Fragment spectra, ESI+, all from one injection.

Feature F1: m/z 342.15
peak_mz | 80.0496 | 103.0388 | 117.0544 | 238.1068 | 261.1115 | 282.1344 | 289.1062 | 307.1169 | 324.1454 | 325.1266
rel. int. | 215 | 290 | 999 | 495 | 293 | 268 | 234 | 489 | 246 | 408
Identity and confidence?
Fragments with one fitting formula: 117.0544 C5H9O3+, 103.0388 C4H7O3+, 80.0496 C5H6N+. RT 3.8 min.

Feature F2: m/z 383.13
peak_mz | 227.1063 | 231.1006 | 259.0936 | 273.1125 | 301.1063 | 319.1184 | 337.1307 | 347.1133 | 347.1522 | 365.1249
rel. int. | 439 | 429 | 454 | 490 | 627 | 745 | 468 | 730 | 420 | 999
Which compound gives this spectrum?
Reads as calcium adduct ion (CaC18H28O4Cl+). RT 3.6 min.

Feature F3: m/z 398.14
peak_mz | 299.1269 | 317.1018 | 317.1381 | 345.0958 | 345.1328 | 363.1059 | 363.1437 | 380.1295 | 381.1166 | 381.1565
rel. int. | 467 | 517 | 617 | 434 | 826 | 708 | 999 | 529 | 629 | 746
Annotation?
No confident match or formula. RT 3.9 min.

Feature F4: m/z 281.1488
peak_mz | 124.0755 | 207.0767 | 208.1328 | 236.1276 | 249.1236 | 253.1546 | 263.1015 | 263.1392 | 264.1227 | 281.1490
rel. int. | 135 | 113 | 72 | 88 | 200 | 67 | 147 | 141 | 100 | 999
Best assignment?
Fragments with one fitting formula: 124.0755 C7H10NO+. RT 3.6 min.

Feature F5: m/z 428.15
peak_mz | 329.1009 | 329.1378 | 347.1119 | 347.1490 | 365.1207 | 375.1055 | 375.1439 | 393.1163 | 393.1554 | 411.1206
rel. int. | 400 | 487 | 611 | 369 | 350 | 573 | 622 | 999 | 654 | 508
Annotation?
No annotation. RT 3.7 min.

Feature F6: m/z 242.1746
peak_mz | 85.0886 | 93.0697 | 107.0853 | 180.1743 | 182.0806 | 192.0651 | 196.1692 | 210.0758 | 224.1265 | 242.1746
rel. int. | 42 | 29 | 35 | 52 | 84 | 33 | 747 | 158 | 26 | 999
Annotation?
Unassigned. RT 3.7 min.

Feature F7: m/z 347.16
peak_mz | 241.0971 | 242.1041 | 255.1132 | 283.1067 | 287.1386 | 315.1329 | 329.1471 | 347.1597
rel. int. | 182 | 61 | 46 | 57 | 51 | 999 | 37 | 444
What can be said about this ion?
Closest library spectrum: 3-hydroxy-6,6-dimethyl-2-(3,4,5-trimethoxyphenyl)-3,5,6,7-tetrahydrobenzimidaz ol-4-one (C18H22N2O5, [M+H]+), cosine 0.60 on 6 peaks; too weak to name it. RT 3.7 min.

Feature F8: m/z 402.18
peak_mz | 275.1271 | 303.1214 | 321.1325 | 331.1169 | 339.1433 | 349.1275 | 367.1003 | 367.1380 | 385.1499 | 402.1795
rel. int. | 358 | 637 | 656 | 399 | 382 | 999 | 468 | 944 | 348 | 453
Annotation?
Reads as calcium adduct ion (CaC17H32NO7+). RT 3.9 min.

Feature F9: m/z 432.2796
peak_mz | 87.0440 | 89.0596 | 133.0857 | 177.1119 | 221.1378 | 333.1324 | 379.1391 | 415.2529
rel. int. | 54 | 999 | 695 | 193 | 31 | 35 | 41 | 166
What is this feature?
Fragments with one fitting formula: 89.0596 C4H9O2+, 87.0440 C4H7O2+. Often a marker: 89.0596 (polyethylene glycol unit); isomers are possible. RT 3.8 min.

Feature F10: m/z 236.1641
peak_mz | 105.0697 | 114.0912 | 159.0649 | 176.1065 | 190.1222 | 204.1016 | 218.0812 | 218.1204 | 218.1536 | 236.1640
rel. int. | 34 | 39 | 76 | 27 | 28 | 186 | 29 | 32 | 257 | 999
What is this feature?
Fragments with one fitting formula: 114.0912 C6H12NO+, 105.0697 C8H9+. RT 3.9 min.

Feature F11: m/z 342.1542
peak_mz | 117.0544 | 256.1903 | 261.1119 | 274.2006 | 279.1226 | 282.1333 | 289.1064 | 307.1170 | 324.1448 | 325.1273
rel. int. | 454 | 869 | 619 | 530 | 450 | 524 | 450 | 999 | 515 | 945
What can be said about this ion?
Fragments with one fitting formula: 117.0544 C5H9O3+. RT 3.7 min.

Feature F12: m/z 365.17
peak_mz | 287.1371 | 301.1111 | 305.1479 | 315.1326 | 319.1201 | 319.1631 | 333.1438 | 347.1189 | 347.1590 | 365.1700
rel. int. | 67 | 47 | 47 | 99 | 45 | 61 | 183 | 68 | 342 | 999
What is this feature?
No confident match or formula. RT 3.7 min.

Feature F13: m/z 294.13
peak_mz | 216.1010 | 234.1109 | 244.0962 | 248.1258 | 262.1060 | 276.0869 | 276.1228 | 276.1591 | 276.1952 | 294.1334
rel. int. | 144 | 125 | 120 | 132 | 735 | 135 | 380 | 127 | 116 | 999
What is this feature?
Not annotated. RT 3.7 min.

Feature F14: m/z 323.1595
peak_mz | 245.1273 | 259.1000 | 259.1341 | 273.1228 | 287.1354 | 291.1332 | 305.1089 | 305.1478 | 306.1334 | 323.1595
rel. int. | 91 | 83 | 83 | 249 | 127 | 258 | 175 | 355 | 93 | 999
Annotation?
Not annotated. RT 3.6 min.

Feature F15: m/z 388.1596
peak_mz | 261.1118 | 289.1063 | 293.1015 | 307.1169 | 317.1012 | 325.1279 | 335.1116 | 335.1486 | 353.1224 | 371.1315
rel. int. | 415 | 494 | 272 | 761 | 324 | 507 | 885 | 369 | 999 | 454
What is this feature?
Not annotated. RT 3.7 min.

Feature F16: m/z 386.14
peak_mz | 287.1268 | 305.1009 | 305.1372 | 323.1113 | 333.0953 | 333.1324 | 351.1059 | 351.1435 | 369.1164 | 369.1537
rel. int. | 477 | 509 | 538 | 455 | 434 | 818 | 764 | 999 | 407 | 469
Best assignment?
No confident match or formula. RT 3.9 min.

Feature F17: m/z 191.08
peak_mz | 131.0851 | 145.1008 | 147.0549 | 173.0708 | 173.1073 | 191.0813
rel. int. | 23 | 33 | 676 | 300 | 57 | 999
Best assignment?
No confident match or formula. RT 3.6 min.

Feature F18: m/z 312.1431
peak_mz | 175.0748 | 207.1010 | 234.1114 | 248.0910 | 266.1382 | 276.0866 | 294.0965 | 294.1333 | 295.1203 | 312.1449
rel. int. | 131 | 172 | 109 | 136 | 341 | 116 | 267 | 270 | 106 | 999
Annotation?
No confident match or formula. RT 3.6 min.

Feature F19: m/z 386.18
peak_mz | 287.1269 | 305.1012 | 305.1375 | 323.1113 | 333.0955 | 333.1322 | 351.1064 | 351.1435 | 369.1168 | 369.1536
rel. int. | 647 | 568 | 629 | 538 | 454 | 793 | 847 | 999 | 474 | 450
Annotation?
Unknown. RT 3.9 min.

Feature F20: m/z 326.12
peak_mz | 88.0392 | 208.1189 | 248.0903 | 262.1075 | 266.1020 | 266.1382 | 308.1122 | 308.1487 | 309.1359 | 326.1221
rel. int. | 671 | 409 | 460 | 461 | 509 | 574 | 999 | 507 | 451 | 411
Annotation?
Fragments with one fitting formula: 88.0392 C3H6NO2+. RT 3.7 min.

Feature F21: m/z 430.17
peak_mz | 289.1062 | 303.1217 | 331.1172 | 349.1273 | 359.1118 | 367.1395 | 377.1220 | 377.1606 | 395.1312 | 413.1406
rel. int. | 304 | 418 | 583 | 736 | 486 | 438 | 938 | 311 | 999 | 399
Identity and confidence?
Unknown. RT 3.9 min.

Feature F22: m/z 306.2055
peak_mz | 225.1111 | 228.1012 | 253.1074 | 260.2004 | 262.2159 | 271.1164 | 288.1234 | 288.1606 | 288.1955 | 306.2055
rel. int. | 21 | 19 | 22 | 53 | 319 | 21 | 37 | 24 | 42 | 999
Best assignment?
No annotation. RT 3.8 min.

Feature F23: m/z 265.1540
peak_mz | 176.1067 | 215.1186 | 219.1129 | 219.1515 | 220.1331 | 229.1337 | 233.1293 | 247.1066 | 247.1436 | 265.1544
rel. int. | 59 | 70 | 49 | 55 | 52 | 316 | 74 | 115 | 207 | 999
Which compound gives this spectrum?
No annotation. RT 3.7 min.

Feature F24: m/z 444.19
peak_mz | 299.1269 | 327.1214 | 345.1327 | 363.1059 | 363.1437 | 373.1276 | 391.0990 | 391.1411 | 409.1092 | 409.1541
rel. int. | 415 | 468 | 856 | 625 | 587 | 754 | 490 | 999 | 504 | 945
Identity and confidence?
Not annotated. RT 3.7 min.

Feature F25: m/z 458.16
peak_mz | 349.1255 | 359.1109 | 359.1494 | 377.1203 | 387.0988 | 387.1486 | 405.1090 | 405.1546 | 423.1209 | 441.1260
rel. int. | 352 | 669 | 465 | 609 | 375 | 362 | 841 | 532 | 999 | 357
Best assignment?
Likely metal adduct ion. RT 3.8 min.

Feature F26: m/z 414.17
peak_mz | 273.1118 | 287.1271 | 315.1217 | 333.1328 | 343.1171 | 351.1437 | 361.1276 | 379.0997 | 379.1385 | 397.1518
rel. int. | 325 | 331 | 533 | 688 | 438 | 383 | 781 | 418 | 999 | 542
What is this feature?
Likely metal adduct ion. A better scan would help confirm this. RT 3.8 min.

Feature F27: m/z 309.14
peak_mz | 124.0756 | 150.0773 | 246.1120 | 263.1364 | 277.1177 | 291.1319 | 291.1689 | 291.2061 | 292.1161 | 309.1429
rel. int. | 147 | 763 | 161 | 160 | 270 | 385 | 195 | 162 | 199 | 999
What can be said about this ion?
Fragments with one fitting formula: 150.0773 C6H8N5+. RT 3.7 min.

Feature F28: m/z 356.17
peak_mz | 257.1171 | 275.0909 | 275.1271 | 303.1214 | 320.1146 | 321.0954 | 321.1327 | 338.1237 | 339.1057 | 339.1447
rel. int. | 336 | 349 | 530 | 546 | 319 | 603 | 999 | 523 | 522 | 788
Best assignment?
No confident match or formula. RT 3.9 min.

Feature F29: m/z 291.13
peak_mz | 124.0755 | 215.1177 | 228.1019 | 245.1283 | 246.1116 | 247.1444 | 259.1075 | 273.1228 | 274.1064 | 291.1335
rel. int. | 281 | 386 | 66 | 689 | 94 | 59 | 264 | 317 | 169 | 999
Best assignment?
Fragments with one fitting formula: 124.0755 C7H10NO+. RT 3.9 min.

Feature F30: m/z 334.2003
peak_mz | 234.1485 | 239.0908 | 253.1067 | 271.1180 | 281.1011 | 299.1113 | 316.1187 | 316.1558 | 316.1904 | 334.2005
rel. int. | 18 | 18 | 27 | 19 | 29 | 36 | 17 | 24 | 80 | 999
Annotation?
Unknown. RT 3.9 min.
